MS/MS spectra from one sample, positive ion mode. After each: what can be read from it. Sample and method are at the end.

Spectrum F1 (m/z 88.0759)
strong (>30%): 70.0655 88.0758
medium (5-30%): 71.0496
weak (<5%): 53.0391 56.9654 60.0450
Ion C4H10NO+, likely [M+H]+ of C4H9NO; structure open. This scan alone may not settle the call. Confidence 0.89. Retention time: 81 s.
Annotated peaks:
m/z 53.0391 C4H5+ (loss of H2O + NH3)
m/z 70.0655 C4H8N+ (loss of H2O)
m/z 71.0496 C4H7O+ (loss of NH3)
m/z 88.0758 C4H10NO+ precursor
Chance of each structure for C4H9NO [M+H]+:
3-iminobutan-2-ol, CC(=N)C(C)O 12%
4-iminobutan-2-ol, CC(O)CC=N 7%
4-iminobutan-1-ol, N=CCCCO 5%
none of these 76%

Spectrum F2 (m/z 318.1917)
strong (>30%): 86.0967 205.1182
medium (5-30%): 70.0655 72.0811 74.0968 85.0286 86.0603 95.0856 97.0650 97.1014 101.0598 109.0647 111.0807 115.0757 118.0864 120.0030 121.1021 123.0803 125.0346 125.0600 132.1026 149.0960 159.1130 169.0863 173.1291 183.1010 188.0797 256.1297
Tentative composition C15H28NO6+. This ion alone may not settle the call. Confidence 0.76. Retention time: 128 s.
Annotated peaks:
m/z 70.0655 C4H8N+
m/z 72.0811 C4H10N+
m/z 74.0968 C4H12N+
m/z 85.0286 C4H5O2+
m/z 86.0603 C4H8NO+
m/z 86.0967 C5H12N+
m/z 95.0856 C7H11+
m/z 97.0650 C6H9O+
m/z 97.1014 C7H13+
m/z 101.0598 C5H9O2+
m/z 109.0647 C7H9O+
m/z 111.0807 C7H11O+
m/z 115.0757 C6H11O2+
m/z 118.0864 C5H12NO2+
m/z 121.1021 C9H13+ (loss of C6H15NO6)
m/z 125.0600 C7H9O2+ (loss of C8H19NO4)
m/z 132.1026 C6H14NO2+ (loss of C9H14O4)
m/z 149.0960 C10H13O+ (loss of C5H15NO5)
m/z 169.0863 C9H13O3+ (loss of C6H15NO3)

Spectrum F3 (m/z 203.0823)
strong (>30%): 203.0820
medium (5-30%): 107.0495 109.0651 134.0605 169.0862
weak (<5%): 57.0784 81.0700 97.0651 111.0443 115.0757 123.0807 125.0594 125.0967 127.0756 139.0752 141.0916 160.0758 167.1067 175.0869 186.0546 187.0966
Tentative composition C11H11N2O2+. Confidence 0.63. Retention time: 143 s.
Annotated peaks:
m/z 107.0495 C7H7O+ (loss of C4H4N2O)
m/z 109.0651 C7H9O+ (loss of C4H2N2O)
m/z 111.0443 C6H7O2+ (loss of C5H4N2)
m/z 125.0594 C7H9O2+ (loss of C4H2N2)
m/z 134.0605 C8H8NO+ (loss of C3H3NO)
m/z 160.0758 C10H10NO+ (loss of HNCO)
m/z 175.0869 C10H11N2O+ (loss of CO)
m/z 186.0546 C11H8NO2+ (loss of NH3)
m/z 203.0820 C11H11N2O2+ precursor
Chance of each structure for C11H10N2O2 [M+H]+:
4-[(4-hydroxyphenyl)methylidene]-2-methyl-1H-imidazol-5-one, CC1=NC(=Cc2ccc(O)cc2)C(=O)N1 39%
none of these 61%

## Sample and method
Organism: Homo sapiens
MS platform: Q Exactive
Preparation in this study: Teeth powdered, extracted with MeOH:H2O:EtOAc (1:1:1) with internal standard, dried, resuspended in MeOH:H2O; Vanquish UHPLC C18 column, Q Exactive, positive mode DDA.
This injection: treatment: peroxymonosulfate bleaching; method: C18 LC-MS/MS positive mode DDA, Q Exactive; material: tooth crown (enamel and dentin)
Study: phase 3 300 human teeth samples
Accession: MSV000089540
